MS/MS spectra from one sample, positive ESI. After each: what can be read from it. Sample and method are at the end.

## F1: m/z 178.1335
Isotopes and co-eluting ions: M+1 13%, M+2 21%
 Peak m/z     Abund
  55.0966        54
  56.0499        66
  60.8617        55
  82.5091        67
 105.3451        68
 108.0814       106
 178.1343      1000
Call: Composition C10H16N3+; not identified further. This scan alone may not settle the call. Eluted at 4.5 min. Energy setting: 53.

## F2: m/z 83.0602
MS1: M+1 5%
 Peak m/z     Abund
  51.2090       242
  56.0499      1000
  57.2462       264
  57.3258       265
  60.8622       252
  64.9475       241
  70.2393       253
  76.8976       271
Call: Ion C4H7N2+, likely [M+H]+ of C4H6N2; structure open. Much of the strong signal is not assigned to this ion. Eluted at 4.5 min. Energy setting: 53.

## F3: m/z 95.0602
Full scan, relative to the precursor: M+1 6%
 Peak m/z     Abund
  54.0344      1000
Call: Composition C5H7N2+; not identified further. Eluted at 4.5 min. Energy setting: 53.
Peak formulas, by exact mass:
  54.0344: C3H4N+ (loss of C2H3N)

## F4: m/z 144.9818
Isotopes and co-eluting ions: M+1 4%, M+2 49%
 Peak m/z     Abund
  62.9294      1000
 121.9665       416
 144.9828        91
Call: Reads as inorganic or metal-containing ion. This scan alone may not settle the call. Eluted at 4.5 min. Energy setting: 53.

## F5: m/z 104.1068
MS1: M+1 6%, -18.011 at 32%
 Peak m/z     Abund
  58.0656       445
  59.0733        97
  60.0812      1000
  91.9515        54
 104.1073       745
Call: [M]+ of C5H14NO; a weak lead is Choline, C[N+](C)(C)CCO or something close to it. Likely class: Organonitrogen compounds. Eluted at 4.5 min. Energy setting: 53.
Peak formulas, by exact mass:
  104.1073: C5H14NO+ (precursor)
  60.0812: C3H10N+ (loss of C2H4O)
  58.0656: C3H8N+ (loss of C2H6O)
Chance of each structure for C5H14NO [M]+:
  Choline, C[N+](C)(C)CCO 47%
  other 53%

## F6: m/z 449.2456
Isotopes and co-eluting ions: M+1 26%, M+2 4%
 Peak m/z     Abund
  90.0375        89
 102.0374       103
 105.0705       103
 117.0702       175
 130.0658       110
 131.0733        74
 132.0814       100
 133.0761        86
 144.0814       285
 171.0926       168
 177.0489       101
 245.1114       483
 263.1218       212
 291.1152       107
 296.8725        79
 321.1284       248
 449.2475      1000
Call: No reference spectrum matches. Ranked ion formulas (unconfirmed): C24H37N2O4S+ 0.81. Top candidate: [M+H]+ of C24H36N2O4S. Under C24H37N2O4S+: assigned ions: 321.1284 C16H21N2O3S+, 263.1218 C14H19N2OS+, 245.1114 C14H17N2S+, 177.0489 C9H9N2S+, 171.0926 C11H11N2+, 144.0814 C10H10N+, 133.0761 C8H9N2+, 132.0814 C9H10N+, 130.0658 C9H8N+, 117.0702 C9H9+, 105.0705 C8H9+, 102.0374 C4H8NS+, 90.0375 C3H8NS+. Eluted at 4.5 min. Energy setting: 53.

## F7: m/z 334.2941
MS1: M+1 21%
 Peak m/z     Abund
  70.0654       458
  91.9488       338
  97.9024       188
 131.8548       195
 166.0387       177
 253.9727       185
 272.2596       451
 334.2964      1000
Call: Ion formula probably C18H40NO4+. Eluted at 4.6 min. Energy setting: 53.

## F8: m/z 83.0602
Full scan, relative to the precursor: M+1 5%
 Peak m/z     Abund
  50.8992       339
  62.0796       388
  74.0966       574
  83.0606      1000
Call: Ion formula probably C4H7N2+. Much of the strong signal is not assigned to this ion. Eluted at 4.6 min. Energy setting: 53.

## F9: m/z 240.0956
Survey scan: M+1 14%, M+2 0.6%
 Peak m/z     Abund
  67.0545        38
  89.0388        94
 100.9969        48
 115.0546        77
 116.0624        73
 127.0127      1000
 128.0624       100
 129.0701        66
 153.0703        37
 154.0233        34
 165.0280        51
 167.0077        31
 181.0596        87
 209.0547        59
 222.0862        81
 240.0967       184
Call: Composition C13H17ClNO+; not identified further. What was isolated is the M+2 isotope of that ion. Eluted at 4.6 min. Energy setting: 53.

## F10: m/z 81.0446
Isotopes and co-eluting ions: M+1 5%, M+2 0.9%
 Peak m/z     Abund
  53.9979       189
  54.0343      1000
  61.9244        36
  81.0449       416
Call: Ion C4H5N2+, likely [M+H]+ of C4H4N2; structure open. Eluted at 4.6 min. Energy setting: 53.
Peak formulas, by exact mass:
  81.0449: C4H5N2+ (precursor)
  54.0343: C3H4N+ (loss of HCN)
Chance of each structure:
  Pyrimidine, c1cncnc1 as [M+H]+ 18%
  1H-imidazol-5-ylmethanol, OCc1cnc[nH]1 as [M+H-H2O]+ 7%
  Pyrazine, c1cnccn1 as [M+H]+ 3%
  other 72%

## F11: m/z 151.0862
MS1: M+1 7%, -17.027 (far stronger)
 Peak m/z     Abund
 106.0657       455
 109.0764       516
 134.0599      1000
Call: Ion C8H11N2O+, likely [M+H]+ of C8H10N2O; structure open. Eluted at 4.6 min. Energy setting: 53.
Peak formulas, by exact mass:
  134.0599: C8H8NO+ (loss of NH3)
  109.0764: C6H9N2+ (loss of C2H2O)
  106.0657: C7H8N+ (loss of CH3NO)
Chance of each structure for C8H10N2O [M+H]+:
  4`-Aminoacetanilide, CC(=O)Nc1ccc(N)cc1 6%
  1-(3,4-diaminophenyl)ethanone, CC(=O)c1ccc(N)c(N)c1 4%
  other 90%

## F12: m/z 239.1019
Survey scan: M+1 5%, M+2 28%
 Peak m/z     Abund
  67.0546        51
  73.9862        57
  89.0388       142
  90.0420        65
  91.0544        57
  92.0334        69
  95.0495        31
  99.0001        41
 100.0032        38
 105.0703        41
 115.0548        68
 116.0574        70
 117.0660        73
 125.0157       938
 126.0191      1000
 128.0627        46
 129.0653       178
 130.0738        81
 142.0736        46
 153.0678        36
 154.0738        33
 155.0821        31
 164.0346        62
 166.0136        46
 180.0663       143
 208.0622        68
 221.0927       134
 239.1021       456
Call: Composition C13H17ClNO+; not identified further. What was isolated is the M+1 isotope of that ion. Eluted at 4.6 min. Energy setting: 53.

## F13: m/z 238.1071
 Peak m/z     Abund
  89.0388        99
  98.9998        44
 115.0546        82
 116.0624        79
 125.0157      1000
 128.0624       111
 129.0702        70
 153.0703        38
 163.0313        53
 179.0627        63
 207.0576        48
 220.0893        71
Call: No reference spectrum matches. Formula: undetermined. The spectrum may be mixed. Eluted at 4.7 min. Energy setting: 53.

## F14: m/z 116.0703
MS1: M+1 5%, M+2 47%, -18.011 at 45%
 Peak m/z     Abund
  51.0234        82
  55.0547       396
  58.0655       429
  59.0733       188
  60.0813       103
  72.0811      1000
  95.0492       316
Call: Ion C5H10NO2+, likely [M+H]+ of C5H9NO2; structure open. Eluted at 4.7 min. Energy setting: 53.
Peak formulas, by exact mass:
  72.0811: C4H10N+ (loss of CO2)
  60.0813: C3H10N+ (loss of C2O2)
  58.0655: C3H8N+ (loss of C2H2O2)
  55.0547: C4H7+ (loss of CH3NO2)
  51.0234: C4H3+ (loss of CH7NO2)

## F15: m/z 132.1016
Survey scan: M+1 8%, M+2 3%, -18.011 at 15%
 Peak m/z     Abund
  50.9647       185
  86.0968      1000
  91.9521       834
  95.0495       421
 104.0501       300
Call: Ion C6H14NO2+, likely [M+H]+ of C6H13NO2; structure open. Much of the strong signal is not assigned to this ion. Eluted at 4.7 min. Energy setting: 53.

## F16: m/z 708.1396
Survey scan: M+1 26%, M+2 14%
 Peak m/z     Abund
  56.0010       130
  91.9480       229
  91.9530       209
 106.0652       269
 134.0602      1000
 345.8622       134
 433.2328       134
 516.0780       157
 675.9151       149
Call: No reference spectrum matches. Ranked ion formulas (unconfirmed): C22H36N3O19P2+ 0.55. Top candidate: [M+H]+ of C22H35N3O19P2. Under C22H36N3O19P2+: fragments: 134.0602 C8H8NO+, 106.0652 C7H8N+. Eluted at 4.7 min. Energy setting: 53.

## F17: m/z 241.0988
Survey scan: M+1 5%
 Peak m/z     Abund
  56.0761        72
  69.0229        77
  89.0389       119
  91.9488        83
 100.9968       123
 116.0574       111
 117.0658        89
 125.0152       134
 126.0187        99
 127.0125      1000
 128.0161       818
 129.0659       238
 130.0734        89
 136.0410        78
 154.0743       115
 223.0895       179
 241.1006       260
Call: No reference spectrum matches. Formula: undetermined. Losses from the precursor: H2O to 223.0895. Eluted at 4.7 min. Energy setting: 53.

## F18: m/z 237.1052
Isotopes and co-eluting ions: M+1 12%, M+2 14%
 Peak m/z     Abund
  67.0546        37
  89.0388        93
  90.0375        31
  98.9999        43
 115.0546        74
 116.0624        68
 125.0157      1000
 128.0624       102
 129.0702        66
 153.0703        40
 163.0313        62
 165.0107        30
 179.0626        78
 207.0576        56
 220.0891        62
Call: Composition C12H17N2OS+; not identified further. This scan alone may not settle the call. Eluted at 4.7 min. Energy setting: 53.

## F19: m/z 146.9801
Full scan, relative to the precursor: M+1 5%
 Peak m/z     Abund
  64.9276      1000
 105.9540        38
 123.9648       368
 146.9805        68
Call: Reads as inorganic or metal-containing ion. Eluted at 4.7 min. Energy setting: 53.

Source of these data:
Organism: Rattus norvegicus
Instrument: Thermo Q Exactive Orbitrap
Preparation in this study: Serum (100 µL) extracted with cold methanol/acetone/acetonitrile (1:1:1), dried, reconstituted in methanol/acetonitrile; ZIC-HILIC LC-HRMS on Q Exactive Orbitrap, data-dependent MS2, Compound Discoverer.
Treatment: fluoxetine
Health: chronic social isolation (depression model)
Time: 3 weeks treatment
Material: serum
Dose: 15 mg/kg/day
Project: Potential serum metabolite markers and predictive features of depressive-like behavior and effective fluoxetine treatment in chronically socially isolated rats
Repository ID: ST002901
